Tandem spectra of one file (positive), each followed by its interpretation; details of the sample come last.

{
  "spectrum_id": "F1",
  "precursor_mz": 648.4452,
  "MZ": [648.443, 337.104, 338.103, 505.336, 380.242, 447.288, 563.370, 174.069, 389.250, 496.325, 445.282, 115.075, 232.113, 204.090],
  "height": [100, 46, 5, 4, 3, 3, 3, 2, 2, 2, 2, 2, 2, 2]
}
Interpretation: Tentative formulas, best first: C37H62NO8+ (score 0.10, explains 88%). Observed at 10.8 min.

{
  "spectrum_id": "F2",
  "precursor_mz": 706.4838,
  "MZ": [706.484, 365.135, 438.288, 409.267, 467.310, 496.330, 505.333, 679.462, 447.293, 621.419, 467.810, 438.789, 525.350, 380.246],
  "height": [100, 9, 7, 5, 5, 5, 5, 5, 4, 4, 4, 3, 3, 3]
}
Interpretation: Tentative formulas, best first: C40H69NO7P+ (score 0.17, explains 86%). Observed at 11.7 min.

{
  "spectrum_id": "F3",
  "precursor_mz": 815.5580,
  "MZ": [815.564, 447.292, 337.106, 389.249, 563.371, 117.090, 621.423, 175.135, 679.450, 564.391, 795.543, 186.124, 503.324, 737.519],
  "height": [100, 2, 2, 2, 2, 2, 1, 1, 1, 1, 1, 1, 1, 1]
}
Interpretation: Tentative composition C46H81NaO8P+. This ion alone may not settle the call. Observed at 9.7 min.
Fragment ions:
  117.090: C6H13O2+
  175.135: C9H19O3+
  815.564: C46H81NaO8P+ precursor

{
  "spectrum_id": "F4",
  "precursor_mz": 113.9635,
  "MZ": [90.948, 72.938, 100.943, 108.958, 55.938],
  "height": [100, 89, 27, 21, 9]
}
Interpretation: Likely inorganic or metal-containing ion. Observed at 12.4 min.

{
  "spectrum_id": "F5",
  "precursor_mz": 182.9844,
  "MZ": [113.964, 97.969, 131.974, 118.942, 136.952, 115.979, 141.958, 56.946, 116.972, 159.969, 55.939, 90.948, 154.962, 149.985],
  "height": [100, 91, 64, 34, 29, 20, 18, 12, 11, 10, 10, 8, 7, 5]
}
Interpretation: Likely inorganic or metal-containing ion. Observed at 12.4 min.

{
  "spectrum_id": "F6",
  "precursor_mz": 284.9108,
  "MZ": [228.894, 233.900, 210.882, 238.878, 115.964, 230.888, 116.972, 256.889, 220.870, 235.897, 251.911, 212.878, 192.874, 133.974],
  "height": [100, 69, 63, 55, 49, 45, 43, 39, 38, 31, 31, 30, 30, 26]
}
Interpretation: Likely inorganic or metal-containing ion. Observed at 10.7 min.

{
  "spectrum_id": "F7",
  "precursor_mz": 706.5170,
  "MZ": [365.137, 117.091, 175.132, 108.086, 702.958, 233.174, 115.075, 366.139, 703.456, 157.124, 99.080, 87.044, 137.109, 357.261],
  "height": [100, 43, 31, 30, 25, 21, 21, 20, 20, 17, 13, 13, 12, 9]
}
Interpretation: Tentative composition C41H73NO6P+. This ion alone may not settle the call. Observed at 9.2 min.

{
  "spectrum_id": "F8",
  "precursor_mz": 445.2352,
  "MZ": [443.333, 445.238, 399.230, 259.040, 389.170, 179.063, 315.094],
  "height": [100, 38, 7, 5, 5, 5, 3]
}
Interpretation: Tentative composition C20H39NaO7P+. A better scan would help confirm this. Some main peaks are unassigned, so the spectrum may be mixed. Observed at 11.6 min.

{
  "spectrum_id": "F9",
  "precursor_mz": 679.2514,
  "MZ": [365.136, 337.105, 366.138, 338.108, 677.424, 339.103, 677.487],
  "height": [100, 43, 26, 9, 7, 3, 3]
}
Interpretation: Tentative formulas, best first: C40H39O10+ (score 0.10, explains 86%). Observed at 9.7 min.

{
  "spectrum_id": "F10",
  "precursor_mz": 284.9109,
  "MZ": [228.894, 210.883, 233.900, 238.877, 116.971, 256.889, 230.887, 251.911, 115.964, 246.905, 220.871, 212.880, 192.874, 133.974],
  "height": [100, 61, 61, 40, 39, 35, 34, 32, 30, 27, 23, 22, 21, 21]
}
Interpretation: Likely inorganic or metal-containing ion. Observed at 11.2 min.

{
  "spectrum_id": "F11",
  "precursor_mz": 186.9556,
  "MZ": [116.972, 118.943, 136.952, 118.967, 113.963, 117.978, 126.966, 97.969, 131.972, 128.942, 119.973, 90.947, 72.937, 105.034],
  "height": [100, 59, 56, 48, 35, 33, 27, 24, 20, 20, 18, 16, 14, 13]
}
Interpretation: Likely inorganic or metal-containing ion. Observed at 12.4 min.

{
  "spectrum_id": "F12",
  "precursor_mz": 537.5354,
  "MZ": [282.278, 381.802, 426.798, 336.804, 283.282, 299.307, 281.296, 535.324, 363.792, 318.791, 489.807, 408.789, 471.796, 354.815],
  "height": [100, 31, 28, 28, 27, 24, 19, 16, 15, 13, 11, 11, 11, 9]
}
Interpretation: [M+H]+ of C34H68N2O2; a weak lead is N-[2-(hexadecanoylamino)ethyl]hexadecanamide, CCCCCCCCCCCCCCCC(=O)NCCNC(=O)CCCCCCCCCCCCCCC or something close to it. Some main peaks are unassigned, so the spectrum may be mixed. Observed at 11.3 min.

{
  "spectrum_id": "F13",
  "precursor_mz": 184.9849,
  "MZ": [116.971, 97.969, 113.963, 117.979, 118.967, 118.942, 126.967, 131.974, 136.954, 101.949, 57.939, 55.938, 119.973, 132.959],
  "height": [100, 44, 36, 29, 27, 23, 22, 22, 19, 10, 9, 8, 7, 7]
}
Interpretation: Likely inorganic or metal-containing ion. A better scan would help confirm this. Observed at 12.2 min.

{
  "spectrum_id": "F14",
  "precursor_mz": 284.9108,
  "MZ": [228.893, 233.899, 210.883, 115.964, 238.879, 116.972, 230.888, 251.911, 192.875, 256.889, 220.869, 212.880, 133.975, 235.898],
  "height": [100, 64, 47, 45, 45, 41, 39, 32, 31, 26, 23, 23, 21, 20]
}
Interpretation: Likely inorganic or metal-containing ion. Observed at 11.8 min.

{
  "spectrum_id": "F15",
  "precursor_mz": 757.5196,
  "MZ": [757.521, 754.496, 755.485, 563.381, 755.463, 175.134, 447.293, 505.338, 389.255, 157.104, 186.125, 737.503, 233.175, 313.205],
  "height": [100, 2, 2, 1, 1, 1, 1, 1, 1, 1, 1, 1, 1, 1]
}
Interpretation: Tentative composition C43H75NaO7P+. This ion alone may not settle the call. Observed at 9.3 min.

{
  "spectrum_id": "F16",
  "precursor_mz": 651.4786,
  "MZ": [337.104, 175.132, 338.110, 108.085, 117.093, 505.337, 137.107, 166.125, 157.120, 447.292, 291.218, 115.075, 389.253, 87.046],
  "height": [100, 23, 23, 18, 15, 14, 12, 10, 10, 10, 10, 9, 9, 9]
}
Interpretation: By mass alone: 117.093 C6H13O2+, 87.046 C4H7O2+. Observed at 11.2 min.

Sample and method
Source: Homo sapiens
Instrument: maXis
Preparation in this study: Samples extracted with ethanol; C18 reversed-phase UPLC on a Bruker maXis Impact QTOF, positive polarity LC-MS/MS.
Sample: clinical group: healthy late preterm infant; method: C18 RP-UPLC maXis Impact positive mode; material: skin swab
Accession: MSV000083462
